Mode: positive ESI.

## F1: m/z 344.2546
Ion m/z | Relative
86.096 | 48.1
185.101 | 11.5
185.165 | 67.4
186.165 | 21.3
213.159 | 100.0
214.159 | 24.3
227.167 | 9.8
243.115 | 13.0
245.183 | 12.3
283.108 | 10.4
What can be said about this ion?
Ion formula probably C17H34N3O4+. This scan alone may not settle the call. Estimated probability 0.78. Retention time: 2.7 min.
Peaks:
- 86.096 = C5H12N+
- 185.165 = C10H21N2O+
- 213.159 = C11H21N2O2+
- 214.159 = C15H20N+
- 245.183 = C12H25N2O3+ (loss of C5H9NO)
Possible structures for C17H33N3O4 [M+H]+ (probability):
- Val-Ile-Ile, CCC(C)C(NC(=O)C(NC(=O)C(N)C(C)C)C(C)CC)C(=O)O, p=0.07
- Val-Ile-Leu, CCC(C)C(NC(=O)C(N)C(C)C)C(=O)NC(CC(C)C)C(=O)O, p=0.06
- Leu-Val-Ile, CCC(C)C(NC(=O)C(NC(=O)C(N)CC(C)C)C(C)C)C(=O)O, p=0.04
- Leu-Val-Leu, CC(C)CC(N)C(=O)NC(C(=O)NC(CC(C)C)C(=O)O)C(C)C, p=0.04
- Ile-Val-Ile, CCC(C)C(N)C(=O)NC(C(=O)NC(C(=O)O)C(C)CC)C(C)C, p=0.03
- not listed, p=0.76

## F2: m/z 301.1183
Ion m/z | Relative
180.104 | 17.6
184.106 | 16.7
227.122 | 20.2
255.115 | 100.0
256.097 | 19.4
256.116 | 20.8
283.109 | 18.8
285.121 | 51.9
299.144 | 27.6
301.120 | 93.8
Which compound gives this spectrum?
Ion formula probably C16H17N2O4+. Retention time: 3.0 min.

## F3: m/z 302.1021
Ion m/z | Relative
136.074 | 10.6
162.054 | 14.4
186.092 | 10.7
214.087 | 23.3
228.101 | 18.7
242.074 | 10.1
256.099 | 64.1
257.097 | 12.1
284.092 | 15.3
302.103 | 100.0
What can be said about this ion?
Ion formula probably C16H16NO5+. Estimated probability 0.54. Retention time: 3.2 min.
Peaks:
- 136.074 = C8H10NO+
- 162.054 = C9H8NO2+
- 186.092 = C12H12NO+
- 214.087 = C13H12NO2+ (loss of C3H4O3)
- 228.101 = C14H14NO2+ (loss of C2H2O3)
- 256.099 = C15H14NO3+ (loss of CH2O2)
- 284.092 = C16H14NO4+ (loss of H2O)
- 302.103 = precursor

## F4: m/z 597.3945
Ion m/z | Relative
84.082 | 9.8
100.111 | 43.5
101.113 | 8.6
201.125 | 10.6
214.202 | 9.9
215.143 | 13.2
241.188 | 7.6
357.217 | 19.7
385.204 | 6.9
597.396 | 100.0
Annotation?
Fragments with one fitting formula: 100.111 C6H14N+, 84.082 C5H10N+. Commonly read as 84.082 (lysine or pipecolate immonium), though other structures fit. No confident formula. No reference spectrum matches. Retention time: 2.8 min.

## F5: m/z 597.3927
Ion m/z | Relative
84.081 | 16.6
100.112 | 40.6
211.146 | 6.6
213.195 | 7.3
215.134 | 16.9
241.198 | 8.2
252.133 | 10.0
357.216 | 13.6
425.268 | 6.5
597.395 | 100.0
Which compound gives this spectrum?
Fragments with one fitting formula: 100.112 C6H14N+, 84.081 C5H10N+. Commonly read as 84.081 (lysine or pipecolate immonium), though other structures fit. No confident formula. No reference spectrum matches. Retention time: 2.8 min.

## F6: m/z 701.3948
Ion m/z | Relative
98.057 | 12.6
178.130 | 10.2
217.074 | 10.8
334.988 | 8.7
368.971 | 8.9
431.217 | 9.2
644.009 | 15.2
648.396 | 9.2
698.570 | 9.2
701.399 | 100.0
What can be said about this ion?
Ion formula probably C30H62NaO16+. This ion alone may not settle the call. Retention time: 3.0 min.

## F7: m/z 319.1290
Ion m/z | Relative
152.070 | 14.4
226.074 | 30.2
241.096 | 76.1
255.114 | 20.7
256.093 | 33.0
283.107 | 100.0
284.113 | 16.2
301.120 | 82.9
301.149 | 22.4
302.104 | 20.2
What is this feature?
Likely formula C16H18N2O5 ([M+H]+, ion C16H19N2O5+). Estimated probability 0.82. Retention time: 2.9 min.
Peaks:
- 152.070 = C8H10NO2+
- 241.096 = C14H13N2O2+ (loss of C2H6O3)
- 255.114 = C15H15N2O2+ (loss of CH2O2 + H2O)
- 283.107 = C16H15N2O3+ (loss of 2 H2O)
- 301.120 = C16H17N2O4+ (loss of H2O)
- 302.104 = C16H16NO5+ (loss of NH3)

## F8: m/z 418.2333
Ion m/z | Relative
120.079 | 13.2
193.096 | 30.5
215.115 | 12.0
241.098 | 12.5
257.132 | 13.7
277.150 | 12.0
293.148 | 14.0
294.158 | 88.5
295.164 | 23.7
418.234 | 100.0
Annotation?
Ion formula probably C23H28N7O+. This scan alone may not settle the call. Estimated probability 0.70. Retention time: 2.9 min.
Peaks:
- 120.079 = C8H10N+
- 293.148 = C16H17N6+
- 294.158 = C18H20N3O+
Possible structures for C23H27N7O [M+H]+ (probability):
- O=C1NCC2(CCCC2)n2c1cc1cnc(Nc3ccc(N4CCCCC4)cn3)nc12, p=0.13
- [C-]#[N+]c1c(C2CCNCC2)cc(Nc2cc(C)[nH]n2)nc1NCCOc1ccccc1, p=0.05
- not listed, p=0.82

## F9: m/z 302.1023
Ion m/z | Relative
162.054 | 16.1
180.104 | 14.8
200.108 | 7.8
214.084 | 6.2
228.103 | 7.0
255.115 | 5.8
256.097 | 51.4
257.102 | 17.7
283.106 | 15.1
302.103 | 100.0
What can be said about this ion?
Likely formula C16H15NO5 ([M+H]+, ion C16H16NO5+). This scan alone may not settle the call. Estimated probability 0.70. Retention time: 3.3 min.
Peaks:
- 162.054 = C9H8NO2+
- 200.108 = C13H14NO+
- 214.084 = C13H12NO2+ (loss of C3H4O3)
- 228.103 = C14H14NO2+ (loss of C2H2O3)
- 256.097 = C15H14NO3+ (loss of CH2O2)
- 302.103 = precursor

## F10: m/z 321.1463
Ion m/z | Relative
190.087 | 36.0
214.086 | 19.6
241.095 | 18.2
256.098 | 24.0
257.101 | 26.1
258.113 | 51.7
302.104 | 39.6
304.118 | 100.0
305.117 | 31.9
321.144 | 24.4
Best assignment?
Ion formula probably C16H21N2O5+. This scan alone may not settle the call. Estimated probability 0.87. Retention time: 3.3 min.
Peaks:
- 190.087 = C11H12NO2+
- 214.086 = C13H12NO2+
- 256.098 = C15H14NO3+ (loss of CH7NO2)
- 258.113 = C15H16NO3+ (loss of CH5NO2)
- 304.118 = C16H18NO5+ (loss of NH3)
- 321.144 = precursor

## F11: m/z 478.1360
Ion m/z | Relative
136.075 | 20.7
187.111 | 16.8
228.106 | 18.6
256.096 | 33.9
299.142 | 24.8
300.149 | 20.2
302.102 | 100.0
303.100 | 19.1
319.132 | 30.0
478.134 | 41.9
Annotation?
Ion formula C22H24NO11+; adduct and structure open. This scan alone may not settle the call. Estimated probability 0.92. Retention time: 2.9 min.
Peaks:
- 136.075 = C8H10NO+
- 187.111 = C13H15O+
- 256.096 = C15H14NO3+
- 302.102 = C16H16NO5+
- 303.100 = C20H15O3+
- 319.132 = C21H19O3+
- 478.134 = precursor

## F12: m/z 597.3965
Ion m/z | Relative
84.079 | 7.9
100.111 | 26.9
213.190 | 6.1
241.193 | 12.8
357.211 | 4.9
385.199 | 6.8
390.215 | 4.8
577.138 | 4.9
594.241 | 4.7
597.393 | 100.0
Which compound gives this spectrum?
Fragments with one fitting formula: 100.111 C6H14N+, 84.079 C5H10N+. Commonly read as 84.079 (lysine or pipecolate immonium), though other structures fit. No confident formula. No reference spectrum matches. Retention time: 2.8 min.

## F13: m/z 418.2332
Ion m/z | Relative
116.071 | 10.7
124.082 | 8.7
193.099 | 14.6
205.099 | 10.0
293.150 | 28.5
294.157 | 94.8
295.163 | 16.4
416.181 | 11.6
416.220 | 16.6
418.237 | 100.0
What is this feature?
Ion formula probably C23H28N7O+. This scan alone may not settle the call. Estimated probability 0.73. Retention time: 2.9 min.
Peaks:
- 205.099 = C16H13+
- 293.150 = C16H17N6+
- 418.237 = precursor
Possible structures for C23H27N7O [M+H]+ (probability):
- O=C1NCC2(CCCC2)n2c1cc1cnc(Nc3ccc(N4CCCCC4)cn3)nc12, p=0.13
- [C-]#[N+]c1c(C2CCNCC2)cc(Nc2cc(C)[nH]n2)nc1NCCOc1ccccc1, p=0.05
- not listed, p=0.82

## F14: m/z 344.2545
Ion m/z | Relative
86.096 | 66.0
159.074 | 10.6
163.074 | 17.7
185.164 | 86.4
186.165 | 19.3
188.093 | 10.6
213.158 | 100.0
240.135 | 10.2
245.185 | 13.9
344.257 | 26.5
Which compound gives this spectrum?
Ion formula probably C17H34N3O4+. Estimated probability 0.80. Retention time: 2.7 min.
Peaks:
- 86.096 = C5H12N+
- 163.074 = C10H11O2+
- 185.164 = C10H21N2O+
- 188.093 = C8H14NO4+
- 213.158 = C11H21N2O2+
- 245.185 = C12H25N2O3+ (loss of C5H9NO)
- 344.257 = precursor
Possible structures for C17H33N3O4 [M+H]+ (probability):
- Val-Ile-Ile, CCC(C)C(NC(=O)C(NC(=O)C(N)C(C)C)C(C)CC)C(=O)O, p=0.10
- Val-Ile-Leu, CCC(C)C(NC(=O)C(N)C(C)C)C(=O)NC(CC(C)C)C(=O)O, p=0.09
- Leu-Val-Ile, CCC(C)C(NC(=O)C(NC(=O)C(N)CC(C)C)C(C)C)C(=O)O, p=0.05
- Leu-Val-Leu, CC(C)CC(N)C(=O)NC(C(=O)NC(CC(C)C)C(=O)O)C(C)C, p=0.05
- Ile-Val-Ile, CCC(C)C(N)C(=O)NC(C(=O)NC(C(=O)O)C(C)CC)C(C)C, p=0.04
- not listed, p=0.67

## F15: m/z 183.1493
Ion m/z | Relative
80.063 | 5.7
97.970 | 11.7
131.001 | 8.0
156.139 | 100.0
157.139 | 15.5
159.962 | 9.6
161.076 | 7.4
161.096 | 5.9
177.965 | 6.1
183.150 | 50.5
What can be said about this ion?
Likely formula C10H18N2O ([M+H]+, ion C10H19N2O+). This scan alone may not settle the call. Estimated probability 0.92. Retention time: 3.1 min.
Peaks:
- 156.139 = C9H18NO+ (loss of HCN)
- 183.150 = precursor

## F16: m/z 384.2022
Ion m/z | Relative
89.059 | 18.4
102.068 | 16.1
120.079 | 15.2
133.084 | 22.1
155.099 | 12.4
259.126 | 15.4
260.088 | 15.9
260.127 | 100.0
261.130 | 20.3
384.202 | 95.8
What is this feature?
Fragments with one fitting formula: 89.059 C4H9O2+. Commonly read as 89.059 (polyethylene glycol unit), though other structures fit. No confident formula. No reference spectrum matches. Retention time: 3.1 min.

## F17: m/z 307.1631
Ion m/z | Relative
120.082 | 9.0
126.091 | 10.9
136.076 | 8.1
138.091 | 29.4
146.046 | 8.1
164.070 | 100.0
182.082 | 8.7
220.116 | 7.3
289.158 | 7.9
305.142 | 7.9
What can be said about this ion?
Likely formula C16H22N2O4 ([M+H]+, ion C16H23N2O4+). This scan alone may not settle the call. Estimated probability 0.72. Retention time: 2.9 min.
Peaks:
- 120.082 = C8H10N+
- 126.091 = C7H12NO+
- 136.076 = C8H10NO+
- 138.091 = C8H12NO+
- 146.046 = C5H8NO4+
- 164.070 = C9H10NO2+
- 182.082 = C9H12NO3+
- 289.158 = C16H21N2O3+ (loss of H2O)

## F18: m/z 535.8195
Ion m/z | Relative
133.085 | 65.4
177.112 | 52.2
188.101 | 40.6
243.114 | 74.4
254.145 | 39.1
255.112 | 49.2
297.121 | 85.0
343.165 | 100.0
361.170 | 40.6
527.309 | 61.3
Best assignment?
No confident formula. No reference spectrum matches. Retention time: 3.4 min.

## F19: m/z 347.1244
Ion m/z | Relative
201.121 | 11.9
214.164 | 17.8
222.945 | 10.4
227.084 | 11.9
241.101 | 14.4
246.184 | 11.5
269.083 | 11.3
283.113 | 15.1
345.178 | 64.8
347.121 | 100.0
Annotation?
No confident formula. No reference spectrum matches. Retention time: 2.7 min.

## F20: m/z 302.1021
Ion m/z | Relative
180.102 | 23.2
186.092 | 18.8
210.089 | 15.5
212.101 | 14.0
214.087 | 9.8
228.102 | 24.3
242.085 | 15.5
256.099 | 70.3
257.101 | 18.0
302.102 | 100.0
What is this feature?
Ion formula C16H16NO5+; adduct and structure open. This scan alone may not settle the call. Estimated probability 0.90. Retention time: 3.2 min.
Peaks:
- 186.092 = C12H12NO+
- 214.087 = C13H12NO2+ (loss of C3H4O3)
- 228.102 = C14H14NO2+ (loss of C2H2O3)
- 256.099 = C15H14NO3+ (loss of CH2O2)
- 302.102 = precursor

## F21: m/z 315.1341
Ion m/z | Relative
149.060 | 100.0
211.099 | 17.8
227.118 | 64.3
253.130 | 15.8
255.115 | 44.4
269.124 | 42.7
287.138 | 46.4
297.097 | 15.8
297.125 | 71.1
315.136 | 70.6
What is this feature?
Likely formula C17H18N2O4 ([M+H]+, ion C17H19N2O4+). Estimated probability 0.76. Retention time: 3.4 min.
Peaks:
- 149.060 = C9H9O2+
- 227.118 = C14H15N2O+ (loss of C3H4O3)
- 255.115 = C15H15N2O2+ (loss of C2H4O2)
- 287.138 = C16H19N2O3+ (loss of CO)
- 297.125 = C17H17N2O3+ (loss of H2O)
- 315.136 = precursor

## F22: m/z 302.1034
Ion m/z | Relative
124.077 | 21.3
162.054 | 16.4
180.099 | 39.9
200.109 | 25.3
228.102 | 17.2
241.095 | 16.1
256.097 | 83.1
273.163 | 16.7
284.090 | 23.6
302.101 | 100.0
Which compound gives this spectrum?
Ion formula probably C16H16NO5+. Estimated probability 0.60. Retention time: 3.3 min.
Peaks:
- 124.077 = C7H10NO+
- 162.054 = C9H8NO2+
- 200.109 = C13H14NO+
- 228.102 = C14H14NO2+ (loss of C2H2O3)
- 256.097 = C15H14NO3+ (loss of CH2O2)
- 284.090 = C16H14NO4+ (loss of H2O)
- 302.101 = precursor

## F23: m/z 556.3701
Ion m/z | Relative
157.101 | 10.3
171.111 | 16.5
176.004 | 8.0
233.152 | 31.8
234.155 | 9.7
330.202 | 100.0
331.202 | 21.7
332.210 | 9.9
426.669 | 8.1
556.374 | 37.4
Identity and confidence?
Ion formula probably C27H50N5O7+. This scan alone may not settle the call. Estimated probability 0.77. Retention time: 3.0 min.
Peaks:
- 157.101 = C12H13+
- 233.152 = C15H21O2+
- 330.202 = C15H28N3O5+
- 556.374 = precursor

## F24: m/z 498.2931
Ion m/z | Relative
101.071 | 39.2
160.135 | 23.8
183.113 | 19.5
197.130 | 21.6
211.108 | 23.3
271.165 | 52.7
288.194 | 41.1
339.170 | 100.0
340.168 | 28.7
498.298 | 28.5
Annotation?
Fragments with one fitting formula: 160.135 C8H18NO2+, 101.071 C4H9N2O+. No confident formula. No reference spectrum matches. Retention time: 3.4 min.

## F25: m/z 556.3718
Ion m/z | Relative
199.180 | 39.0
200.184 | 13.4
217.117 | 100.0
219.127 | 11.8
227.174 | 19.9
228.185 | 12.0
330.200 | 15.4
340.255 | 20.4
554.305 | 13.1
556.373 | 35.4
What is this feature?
Likely formula C27H49N5O7 ([M+H]+, ion C27H50N5O7+). Class: Polypeptides. This scan alone may not settle the call. Estimated probability 0.90. Retention time: 2.9 min.
Peaks:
- 199.180 = C11H23N2O+
- 217.117 = C9H17N2O4+
- 227.174 = C12H23N2O2+
- 340.255 = C13H34N5O5+
- 556.373 = precursor

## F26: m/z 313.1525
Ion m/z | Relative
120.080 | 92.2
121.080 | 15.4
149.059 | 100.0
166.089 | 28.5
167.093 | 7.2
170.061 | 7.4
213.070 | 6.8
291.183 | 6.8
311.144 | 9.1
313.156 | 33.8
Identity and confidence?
Likely formula C18H20N2O3 ([M+H]+, ion C18H21N2O3+). This scan alone may not settle the call. Estimated probability 0.80. Retention time: 2.7 min.
Peaks:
- 120.080 = C8H10N+
- 149.059 = C9H9O2+
- 170.061 = C11H8NO+
- 213.070 = C17H9+
- 313.156 = precursor
Possible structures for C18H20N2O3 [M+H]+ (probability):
- Phe-Phe, NC(Cc1ccccc1)C(=O)NC(Cc1ccccc1)C(=O)O, p=0.47
- not listed, p=0.53

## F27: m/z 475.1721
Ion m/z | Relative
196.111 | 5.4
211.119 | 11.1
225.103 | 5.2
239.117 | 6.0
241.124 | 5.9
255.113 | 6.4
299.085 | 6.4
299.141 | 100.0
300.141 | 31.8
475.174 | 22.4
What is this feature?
Losses from the precursor: C6H8O6 to 299.141. No confident formula. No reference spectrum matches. Retention time: 3.4 min.

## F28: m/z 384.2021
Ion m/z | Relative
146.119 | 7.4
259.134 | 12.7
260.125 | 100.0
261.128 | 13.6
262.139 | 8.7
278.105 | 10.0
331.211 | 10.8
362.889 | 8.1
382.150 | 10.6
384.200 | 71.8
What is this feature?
Fragments with one fitting formula: 146.119 C7H16NO2+. No confident formula. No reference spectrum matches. Retention time: 3.1 min.

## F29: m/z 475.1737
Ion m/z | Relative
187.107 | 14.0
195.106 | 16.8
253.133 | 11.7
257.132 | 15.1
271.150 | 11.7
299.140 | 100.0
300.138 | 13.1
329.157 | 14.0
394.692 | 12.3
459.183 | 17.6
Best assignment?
Losses from the precursor: C6H8O6 to 299.140. No confident formula. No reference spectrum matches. Retention time: 3.4 min.

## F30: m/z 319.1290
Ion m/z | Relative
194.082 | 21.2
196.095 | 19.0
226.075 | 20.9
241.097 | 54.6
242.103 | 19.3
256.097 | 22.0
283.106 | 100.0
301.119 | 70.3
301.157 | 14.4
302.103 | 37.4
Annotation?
Likely formula C16H18N2O5 ([M+H]+, ion C16H19N2O5+). Estimated probability 0.82. Retention time: 2.9 min.
Peaks:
- 194.082 = C10H12NO3+
- 196.095 = C10H14NO3+
- 241.097 = C14H13N2O2+ (loss of C2H6O3)
- 256.097 = C15H14NO3+ (loss of CH5NO2)
- 283.106 = C16H15N2O3+ (loss of 2 H2O)
- 301.119 = C16H17N2O4+ (loss of H2O)
- 302.103 = C16H16NO5+ (loss of NH3)

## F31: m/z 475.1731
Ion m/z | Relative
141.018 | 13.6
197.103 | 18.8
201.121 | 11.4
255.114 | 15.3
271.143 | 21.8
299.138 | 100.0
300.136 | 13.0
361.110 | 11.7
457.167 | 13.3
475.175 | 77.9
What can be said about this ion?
Losses from the precursor: C6H8O6 to 299.138. No confident formula. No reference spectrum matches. Retention time: 3.4 min.

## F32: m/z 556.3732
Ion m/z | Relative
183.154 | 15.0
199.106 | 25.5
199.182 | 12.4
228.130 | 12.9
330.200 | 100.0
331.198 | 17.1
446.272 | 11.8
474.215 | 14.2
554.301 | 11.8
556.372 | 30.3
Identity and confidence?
Ion formula probably C27H50N5O7+. This scan alone may not settle the call. Estimated probability 0.78. Retention time: 3.0 min.
Peaks:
- 199.182 = C11H23N2O+
- 228.130 = C5H18N5O5+
- 331.198 = C14H27N4O5+
- 556.372 = precursor

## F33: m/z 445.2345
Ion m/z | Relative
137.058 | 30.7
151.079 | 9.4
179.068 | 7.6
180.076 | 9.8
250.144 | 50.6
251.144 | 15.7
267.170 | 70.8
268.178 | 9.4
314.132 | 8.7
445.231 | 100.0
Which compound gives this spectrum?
Tentatively JBIR-94, COc1cc(CCC(=O)NCCCCNC(=O)CCc2ccc(O)c(OC)c2)ccc1O or a related isomer (C24H32N2O6, [M+H]+). Estimated probability 0.50. Retention time: 3.1 min.
Peaks:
- 137.058 = C8H9O2+
- 250.144 = C14H20NO3+
- 251.144 = C18H19O+
- 267.170 = C14H23N2O3+
- 445.231 = precursor
Possible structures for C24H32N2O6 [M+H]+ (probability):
- JBIR-94, COc1cc(CCC(=O)NCCCCNC(=O)CCc2ccc(O)c(OC)c2)ccc1O, p=0.40
- COc1ccc(CC(=O)NCCCCNC(=O)Cc2ccc(OC)c(OC)c2)cc1OC, p=0.05
- not listed, p=0.55

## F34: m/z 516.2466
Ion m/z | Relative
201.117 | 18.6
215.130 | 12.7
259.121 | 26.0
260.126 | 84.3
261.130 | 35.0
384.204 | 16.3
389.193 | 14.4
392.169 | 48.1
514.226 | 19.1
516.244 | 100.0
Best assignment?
Ion formula probably C28H35N3NaO5+. This ion alone may not settle the call. Estimated probability 0.52. Retention time: 3.0 min.
Peaks:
- 215.130 = C11H19O4+
- 384.204 = C23H27N3NaO+
- 392.169 = C27H22NO2+
- 516.244 = precursor

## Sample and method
Organism or sample type: Homo sapiens
Acquired on: impact
Run details: extract: ethanol-water (9:1); clinical group: healthy; material: feces; time: day 2; method: C18 reverse phase, ESI positive, Maxis Impact HD
Project: Malawi Legume Study
